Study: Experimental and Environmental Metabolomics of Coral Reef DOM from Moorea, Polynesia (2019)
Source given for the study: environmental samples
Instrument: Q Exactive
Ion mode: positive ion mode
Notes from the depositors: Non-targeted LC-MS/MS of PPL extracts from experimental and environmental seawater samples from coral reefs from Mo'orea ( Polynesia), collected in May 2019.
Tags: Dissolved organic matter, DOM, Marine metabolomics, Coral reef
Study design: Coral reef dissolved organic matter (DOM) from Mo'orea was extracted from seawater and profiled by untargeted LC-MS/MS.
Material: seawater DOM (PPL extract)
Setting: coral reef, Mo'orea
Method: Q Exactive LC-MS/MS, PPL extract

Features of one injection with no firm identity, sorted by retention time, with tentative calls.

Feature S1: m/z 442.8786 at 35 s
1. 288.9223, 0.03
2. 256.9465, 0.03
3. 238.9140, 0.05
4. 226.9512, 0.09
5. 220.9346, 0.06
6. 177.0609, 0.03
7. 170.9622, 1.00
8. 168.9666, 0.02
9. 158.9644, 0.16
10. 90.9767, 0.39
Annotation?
Reads as inorganic or metal-containing ion.

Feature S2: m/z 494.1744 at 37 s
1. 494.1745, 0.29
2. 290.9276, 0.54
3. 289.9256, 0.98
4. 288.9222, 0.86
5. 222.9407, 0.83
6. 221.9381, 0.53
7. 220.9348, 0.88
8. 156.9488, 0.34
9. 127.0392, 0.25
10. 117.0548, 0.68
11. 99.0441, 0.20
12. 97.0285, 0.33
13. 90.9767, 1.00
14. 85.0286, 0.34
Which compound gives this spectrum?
Low-mass fragments fit 127.0392 C6H7O3+, 117.0548 C5H9O3+, 99.0441 C5H7O2+, 97.0285 C5H5O2+, 85.0286 C4H5O2+.

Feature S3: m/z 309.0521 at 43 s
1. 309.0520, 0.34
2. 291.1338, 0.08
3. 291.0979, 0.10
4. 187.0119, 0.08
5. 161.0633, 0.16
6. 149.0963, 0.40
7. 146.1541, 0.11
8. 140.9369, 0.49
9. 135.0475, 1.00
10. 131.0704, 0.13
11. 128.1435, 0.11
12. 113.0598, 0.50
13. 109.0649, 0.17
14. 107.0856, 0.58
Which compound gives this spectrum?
Low-mass fragments fit 149.0963 C10H13O+, 113.0598 C6H9O2+, 109.0649 C7H9O+, 107.0856 C8H11+.

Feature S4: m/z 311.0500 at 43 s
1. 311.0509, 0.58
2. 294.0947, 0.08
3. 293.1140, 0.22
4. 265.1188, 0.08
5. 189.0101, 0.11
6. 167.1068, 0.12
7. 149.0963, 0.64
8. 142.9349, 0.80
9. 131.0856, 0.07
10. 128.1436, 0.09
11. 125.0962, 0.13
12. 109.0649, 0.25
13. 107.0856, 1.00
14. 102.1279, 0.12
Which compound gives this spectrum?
Low-mass fragments fit 109.0649 C7H9O+, 107.0856 C8H11+, 102.1279 C6H16N+.

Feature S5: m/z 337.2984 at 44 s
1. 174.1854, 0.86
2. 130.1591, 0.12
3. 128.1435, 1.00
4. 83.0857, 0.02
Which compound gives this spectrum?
Low-mass fragments fit 174.1854 C10H24NO+, 130.1591 C8H20N+, 128.1435 C8H18N+.

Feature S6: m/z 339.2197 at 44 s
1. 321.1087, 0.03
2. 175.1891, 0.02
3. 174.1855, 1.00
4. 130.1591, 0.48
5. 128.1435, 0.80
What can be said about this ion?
Low-mass fragments fit 174.1855 C10H24NO+, 130.1591 C8H20N+, 128.1435 C8H18N+. Ranked ion formulas (unconfirmed): C18H32N2O2P+ (79% of fragment height).

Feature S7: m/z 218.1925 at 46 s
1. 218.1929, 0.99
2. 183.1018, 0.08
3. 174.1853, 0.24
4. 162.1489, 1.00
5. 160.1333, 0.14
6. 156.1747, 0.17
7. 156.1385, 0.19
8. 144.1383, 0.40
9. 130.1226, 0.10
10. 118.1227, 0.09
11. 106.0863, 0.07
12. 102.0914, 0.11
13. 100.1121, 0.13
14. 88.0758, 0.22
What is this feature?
Low-mass fragments fit 156.1747 C10H22N+, 100.1121 C6H14N+.

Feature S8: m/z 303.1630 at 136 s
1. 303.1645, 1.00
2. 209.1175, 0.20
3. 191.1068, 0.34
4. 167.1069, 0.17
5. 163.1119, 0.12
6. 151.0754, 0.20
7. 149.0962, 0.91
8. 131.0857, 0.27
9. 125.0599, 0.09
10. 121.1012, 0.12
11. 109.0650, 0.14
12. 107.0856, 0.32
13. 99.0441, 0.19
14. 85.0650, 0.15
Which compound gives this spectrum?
Ranked ion formulas (unconfirmed): C15H27O4S+ (100% of fragment height). Top candidate: [M+H]+ of C15H26O4S. Assuming C15H27O4S+: assigned ions: 209.1175 C12H17O3+, 191.1068 C12H15O2+, 167.1069 C10H15O2+, 163.1119 C11H15O+, 151.0754 C9H11O2+, 149.0962 C10H13O+, 131.0857 C10H11+, 125.0599 C7H9O2+, 109.0650 C7H9O+, 107.0856 C8H11+, 99.0441 C5H7O2+, 85.0650 C5H9O+.

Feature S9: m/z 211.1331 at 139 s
1. 196.0553, 1.00
2. 193.1223, 0.33 "C12H17O2+ (loss of H2O)"
3. 175.1118, 0.52 "C12H15O+ (loss of 2 H2O)"
4. 151.1119, 0.23 "C10H15O+ (loss of C2H4O2)"
5. 149.0599, 0.71 "C9H9O2+ (loss of C3H10O)"
6. 147.1169, 0.25 "C11H15+ (loss of CH2O2 + H2O)"
7. 133.1012, 0.55 "C10H13+ (loss of C2H6O3)"
8. 113.0597, 0.37 "C6H9O2+ (loss of C6H10O)"
9. 109.0649, 0.21 "C7H9O+ (loss of C5H10O2)"
10. 105.0700, 0.25 "C8H9+ (loss of C4H10O3)"
11. 105.0335, 0.35 "C7H5O+ (loss of C5H14O2)"
12. 101.0598, 0.36 "C5H9O2+ (loss of C7H10O)"
13. 99.0441, 0.84 "C5H7O2+ (loss of C7H12O)"
14. 85.0649, 0.66 "C5H9O+ (loss of C7H10O2)"
What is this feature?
Likely formula C12H18O3 ([M+H]+, ion C12H19O3+).

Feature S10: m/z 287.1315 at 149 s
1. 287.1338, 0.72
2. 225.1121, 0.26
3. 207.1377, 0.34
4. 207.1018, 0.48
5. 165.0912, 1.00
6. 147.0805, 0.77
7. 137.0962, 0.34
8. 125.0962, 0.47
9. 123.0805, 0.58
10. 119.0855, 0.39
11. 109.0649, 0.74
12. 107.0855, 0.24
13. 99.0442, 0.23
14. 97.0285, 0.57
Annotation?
Ranked ion formulas (unconfirmed): C14H23O4S+ (100% of fragment height). Assuming C14H23O4S+: fragments: 225.1121 C12H17O4+, 207.1377 C13H19O2+, 207.1018 C12H15O3+, 165.0912 C10H13O2+, 147.0805 C10H11O+, 137.0962 C9H13O+, 125.0962 C8H13O+, 119.0855 C9H11+, 109.0649 C7H9O+, 107.0855 C8H11+, 99.0442 C5H7O2+, 97.0285 C5H5O2+.

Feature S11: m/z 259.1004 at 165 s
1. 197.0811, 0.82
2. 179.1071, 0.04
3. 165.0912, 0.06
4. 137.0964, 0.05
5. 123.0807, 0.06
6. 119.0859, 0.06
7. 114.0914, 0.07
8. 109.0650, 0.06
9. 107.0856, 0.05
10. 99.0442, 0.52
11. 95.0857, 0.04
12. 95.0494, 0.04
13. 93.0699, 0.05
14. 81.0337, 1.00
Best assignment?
Ranked ion formulas (unconfirmed): C12H19O4S+ (96% of fragment height). Assuming C12H19O4S+: peaks explained: 197.0811 C10H13O4+, 179.1071 C11H15O2+, 165.0912 C10H13O2+, 137.0964 C9H13O+, 119.0859 C9H11+, 109.0650 C7H9O+, 107.0856 C8H11+, 99.0442 C5H7O2+, 93.0699 C7H9+, 81.0337 C5H5O+.

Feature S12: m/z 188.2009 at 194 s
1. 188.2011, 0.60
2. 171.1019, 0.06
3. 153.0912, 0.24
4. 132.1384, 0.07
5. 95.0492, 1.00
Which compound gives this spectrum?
Ion formula C11H26NO+; adduct and structure open.

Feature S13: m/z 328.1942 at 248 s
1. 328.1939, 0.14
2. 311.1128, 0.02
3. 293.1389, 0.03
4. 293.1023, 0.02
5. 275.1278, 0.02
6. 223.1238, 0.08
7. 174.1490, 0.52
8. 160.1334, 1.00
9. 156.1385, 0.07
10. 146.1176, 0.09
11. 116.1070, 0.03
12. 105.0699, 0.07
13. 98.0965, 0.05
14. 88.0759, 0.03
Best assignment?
Ranked ion formulas (unconfirmed): C17H30NO3S+ (77% of fragment height). Top candidate: [M+H]+ of C17H29NO3S. Assuming C17H30NO3S+: assigned ions: 174.1490 C9H20NO2+, 160.1334 C8H18NO2+, 156.1385 C9H18NO+, 146.1176 C7H16NO2+, 105.0699 C8H9+, 98.0965 C6H12N+.

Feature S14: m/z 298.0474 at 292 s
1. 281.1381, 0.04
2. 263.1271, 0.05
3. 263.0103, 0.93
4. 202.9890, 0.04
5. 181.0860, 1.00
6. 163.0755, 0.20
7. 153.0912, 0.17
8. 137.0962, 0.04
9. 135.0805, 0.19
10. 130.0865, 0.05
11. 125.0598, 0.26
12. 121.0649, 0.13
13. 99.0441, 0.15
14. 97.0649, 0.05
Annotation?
Mass differences fit H2O + NH3 to 263.0103. Low-mass fragments fit 135.0805 C9H11O+, 125.0598 C7H9O2+, 121.0649 C8H9O+, 99.0441 C5H7O2+, 97.0649 C6H9O+. Ranked ion formulas (unconfirmed): C13H13ClNO5+ (94% of fragment height).

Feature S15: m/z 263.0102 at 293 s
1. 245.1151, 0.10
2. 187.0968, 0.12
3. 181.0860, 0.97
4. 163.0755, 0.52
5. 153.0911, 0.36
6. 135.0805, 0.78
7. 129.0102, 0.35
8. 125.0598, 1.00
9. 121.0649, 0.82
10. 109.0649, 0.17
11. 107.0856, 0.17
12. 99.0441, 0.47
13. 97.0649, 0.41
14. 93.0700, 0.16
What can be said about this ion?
No annotation.
